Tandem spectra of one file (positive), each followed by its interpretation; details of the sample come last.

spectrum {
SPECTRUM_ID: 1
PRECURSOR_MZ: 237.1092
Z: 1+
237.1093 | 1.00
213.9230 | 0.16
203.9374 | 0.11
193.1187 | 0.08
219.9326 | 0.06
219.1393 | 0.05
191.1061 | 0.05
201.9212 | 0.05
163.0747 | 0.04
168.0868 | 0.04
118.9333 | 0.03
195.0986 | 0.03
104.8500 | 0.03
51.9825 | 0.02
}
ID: Precursor loses C2H2O to 195.0986, CO2 to 193.1187. Formula: undetermined. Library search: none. Observed at 7.0 min.

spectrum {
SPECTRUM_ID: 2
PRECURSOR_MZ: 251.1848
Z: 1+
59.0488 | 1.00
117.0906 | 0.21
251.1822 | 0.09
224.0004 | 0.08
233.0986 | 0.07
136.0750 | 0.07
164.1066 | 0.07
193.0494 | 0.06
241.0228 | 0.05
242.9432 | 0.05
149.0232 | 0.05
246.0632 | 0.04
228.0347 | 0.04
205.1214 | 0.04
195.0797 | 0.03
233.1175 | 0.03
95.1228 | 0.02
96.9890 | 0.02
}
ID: [M+H]+ of C12H26O5, probably Tetrapropylene glycol, CC(O)COC(C)COC(C)COC(C)CO. Class: Organooxygen compounds. (p = 0.70). Observed at 6.6 min.
Annotated peaks: 59.0488 = C3H7O+ | 117.0906 = C6H13O2+ | 251.1822 = C12H27O5+ (precursor)
Structure candidates for C12H26O5 [M+H]+, most likely first: Tetrapropylene glycol, CC(O)COC(C)COC(C)COC(C)CO (0.70) | something else (0.30)

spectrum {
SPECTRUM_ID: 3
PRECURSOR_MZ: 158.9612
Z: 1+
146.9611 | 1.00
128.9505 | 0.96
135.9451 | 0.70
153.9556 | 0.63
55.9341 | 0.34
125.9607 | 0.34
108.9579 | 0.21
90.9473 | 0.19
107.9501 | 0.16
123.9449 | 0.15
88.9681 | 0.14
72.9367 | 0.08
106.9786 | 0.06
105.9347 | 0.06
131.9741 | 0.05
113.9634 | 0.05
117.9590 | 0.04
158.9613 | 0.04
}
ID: Likely inorganic or metal-containing ion. (p = 0.80). Observed at 6.3 min.

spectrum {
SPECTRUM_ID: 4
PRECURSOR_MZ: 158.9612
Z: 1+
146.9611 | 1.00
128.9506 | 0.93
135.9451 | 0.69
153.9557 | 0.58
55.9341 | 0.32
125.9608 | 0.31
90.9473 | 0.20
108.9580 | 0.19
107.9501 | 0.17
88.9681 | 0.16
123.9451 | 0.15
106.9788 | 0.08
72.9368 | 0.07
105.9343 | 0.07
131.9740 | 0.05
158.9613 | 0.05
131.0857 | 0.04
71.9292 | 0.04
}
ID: Likely inorganic or metal-containing ion. (p = 0.80). Observed at 6.9 min.

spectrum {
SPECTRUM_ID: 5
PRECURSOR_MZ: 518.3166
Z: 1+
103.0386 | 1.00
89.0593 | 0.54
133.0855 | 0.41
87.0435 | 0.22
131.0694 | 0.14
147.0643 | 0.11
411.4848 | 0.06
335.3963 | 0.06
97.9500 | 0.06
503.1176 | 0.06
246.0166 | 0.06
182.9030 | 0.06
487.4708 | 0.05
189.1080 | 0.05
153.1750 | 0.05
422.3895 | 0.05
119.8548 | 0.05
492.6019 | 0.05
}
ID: C22H48NO12+; most likely C22H44O12 as [M+NH4]+. No structure assigned. Class: Carboxylic acids and derivatives. (p = 0.89). Observed at 6.2 min.
Annotated peaks: 87.0435 = C4H7O2+ | 89.0593 = C4H9O2+ | 103.0386 = C4H7O3+ | 131.0694 = C6H11O3+ | 133.0855 = C6H13O3+ | 147.0643 = C6H11O4+
Structure candidates for C22H44O12 [M+NH4]+, most likely first: CCOC(=O)COCCOCCOCCOCCOCCOCCOCCOCCOCCO (in silico) (0.20) | COC(=O)CCOCCOCCOCCOCCOCCOCCOCCOCCOCCO (0.03) | something else (0.77)

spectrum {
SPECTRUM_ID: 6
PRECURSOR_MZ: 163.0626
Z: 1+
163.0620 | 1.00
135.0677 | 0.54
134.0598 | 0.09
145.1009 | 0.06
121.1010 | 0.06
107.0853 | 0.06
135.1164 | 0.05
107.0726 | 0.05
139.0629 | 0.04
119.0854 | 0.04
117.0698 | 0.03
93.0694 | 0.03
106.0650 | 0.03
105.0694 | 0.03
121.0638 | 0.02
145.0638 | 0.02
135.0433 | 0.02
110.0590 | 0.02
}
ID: Precursor loses CO to 135.0677. Small ions: 117.0698 C9H9+, 106.0650 C7H8N+, 93.0694 C7H9+. Formula: undetermined. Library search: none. Observed at 6.7 min.

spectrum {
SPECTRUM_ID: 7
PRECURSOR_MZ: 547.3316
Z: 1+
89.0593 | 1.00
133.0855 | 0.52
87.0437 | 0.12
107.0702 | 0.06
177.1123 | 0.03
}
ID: [M+H]+ of C24H50O13, probably dodecaethylene glycol, OCCOCCOCCOCCOCCOCCOCCOCCOCCOCCOCCOCCO. Class: Organooxygen compounds. (p = 0.83). Observed at 6.9 min.
Annotated peaks: 87.0437 = C4H7O2+ | 89.0593 = C4H9O2+ | 107.0702 = C4H11O3+ | 133.0855 = C6H13O3+
Structure candidates for C24H50O13 [M+H]+, most likely first: dodecaethylene glycol, OCCOCCOCCOCCOCCOCCOCCOCCOCCOCCOCCOCCO (0.83) | something else (0.17)

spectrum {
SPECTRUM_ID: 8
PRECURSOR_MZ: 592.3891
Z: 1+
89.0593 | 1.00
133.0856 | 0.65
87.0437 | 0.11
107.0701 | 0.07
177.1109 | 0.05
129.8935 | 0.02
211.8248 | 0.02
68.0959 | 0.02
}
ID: C26H58NO13+; most likely C26H54O13 as [M+NH4]+. No structure assigned. Class: Organooxygen compounds. (p = 0.75). Observed at 6.9 min.
Annotated peaks: 87.0437 = C4H7O2+ | 89.0593 = C4H9O2+ | 107.0701 = C4H11O3+ | 133.0856 = C6H13O3+ | 177.1109 = C8H17O4+
Structure candidates for C26H54O13 [M+NH4]+, most likely first: CCOCCOCCOCCOCCOCCOCCOCCOCCOCCOCCOCCOCCO (0.43) | OCCOCCOCCOCCOCCOCCCCOCCOCCOCCOCCOCCOCCO (0.05) | something else (0.52)

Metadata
MS platform: Q Exactive
Run type: blank
Dataset: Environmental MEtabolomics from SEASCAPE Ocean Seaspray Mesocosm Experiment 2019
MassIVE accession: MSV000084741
